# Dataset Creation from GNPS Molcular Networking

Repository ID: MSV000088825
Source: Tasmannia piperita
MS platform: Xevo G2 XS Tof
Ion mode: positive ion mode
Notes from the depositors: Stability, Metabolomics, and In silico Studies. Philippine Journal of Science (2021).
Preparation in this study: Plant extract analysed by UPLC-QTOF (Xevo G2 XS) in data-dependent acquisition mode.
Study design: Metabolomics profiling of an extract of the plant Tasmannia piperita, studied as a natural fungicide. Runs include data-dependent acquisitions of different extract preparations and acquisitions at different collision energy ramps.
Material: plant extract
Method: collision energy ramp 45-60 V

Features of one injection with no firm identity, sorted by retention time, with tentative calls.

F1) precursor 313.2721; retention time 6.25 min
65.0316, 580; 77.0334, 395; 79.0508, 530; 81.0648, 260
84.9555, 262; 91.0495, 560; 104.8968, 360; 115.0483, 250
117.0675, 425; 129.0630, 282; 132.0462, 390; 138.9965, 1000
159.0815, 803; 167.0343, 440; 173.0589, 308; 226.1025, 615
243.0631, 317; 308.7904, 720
Tentative composition C19H37O3+. This spectrum alone may not be enough to confirm it. Some main peaks are unassigned, so the spectrum may be mixed.

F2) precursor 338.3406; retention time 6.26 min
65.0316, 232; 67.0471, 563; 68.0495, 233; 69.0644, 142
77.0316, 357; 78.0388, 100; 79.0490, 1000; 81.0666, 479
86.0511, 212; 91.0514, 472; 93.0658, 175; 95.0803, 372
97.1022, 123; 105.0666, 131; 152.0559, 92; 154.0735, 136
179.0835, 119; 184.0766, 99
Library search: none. Formula: undetermined.

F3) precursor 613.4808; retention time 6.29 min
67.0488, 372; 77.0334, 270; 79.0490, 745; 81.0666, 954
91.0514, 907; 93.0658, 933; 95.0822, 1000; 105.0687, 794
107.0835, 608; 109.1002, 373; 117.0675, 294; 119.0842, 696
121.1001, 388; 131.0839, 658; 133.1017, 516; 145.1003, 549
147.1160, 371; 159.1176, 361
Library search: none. Formula: undetermined.

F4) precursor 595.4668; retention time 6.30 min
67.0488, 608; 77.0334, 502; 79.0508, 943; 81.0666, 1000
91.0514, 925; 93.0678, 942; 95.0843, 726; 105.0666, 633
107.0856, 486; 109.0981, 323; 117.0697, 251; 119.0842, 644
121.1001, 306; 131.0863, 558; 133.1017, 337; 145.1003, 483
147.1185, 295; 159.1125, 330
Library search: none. Formula: undetermined.

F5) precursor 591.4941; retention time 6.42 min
67.0488, 715; 77.0334, 235; 79.0508, 719; 81.0648, 1000
91.0495, 580; 93.0658, 940; 95.0822, 955; 105.0666, 303
107.0856, 560 "C8H11+"; 109.1002, 337 "C8H13+"; 117.0697, 141 "C9H9+"; 119.0864, 197 "C9H11+"
121.0978, 276; 123.1124, 131; 131.0863, 352 "C10H11+"; 133.1017, 129 "C10H13+"
135.1182, 189; 145.1003, 161 "C11H13+"
Tentative composition C35H68NaO5+. This spectrum alone may not be enough to confirm it. (p = 0.57)

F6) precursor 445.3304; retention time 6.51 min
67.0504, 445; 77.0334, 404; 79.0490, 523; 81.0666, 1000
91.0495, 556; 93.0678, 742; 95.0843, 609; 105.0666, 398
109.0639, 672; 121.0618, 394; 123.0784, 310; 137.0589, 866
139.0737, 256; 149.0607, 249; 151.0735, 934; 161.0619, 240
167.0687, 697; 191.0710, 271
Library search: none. Formula: undetermined.

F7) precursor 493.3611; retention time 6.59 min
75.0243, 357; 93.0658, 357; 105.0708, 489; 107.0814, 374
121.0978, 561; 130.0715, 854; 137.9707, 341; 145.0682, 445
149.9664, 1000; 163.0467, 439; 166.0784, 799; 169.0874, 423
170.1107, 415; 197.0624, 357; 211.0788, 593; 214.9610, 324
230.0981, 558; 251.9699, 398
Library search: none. Formula: undetermined.

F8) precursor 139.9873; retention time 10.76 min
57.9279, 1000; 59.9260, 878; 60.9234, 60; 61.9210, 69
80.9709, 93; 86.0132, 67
Reads as inorganic or metal-containing ion. (p = 0.80)
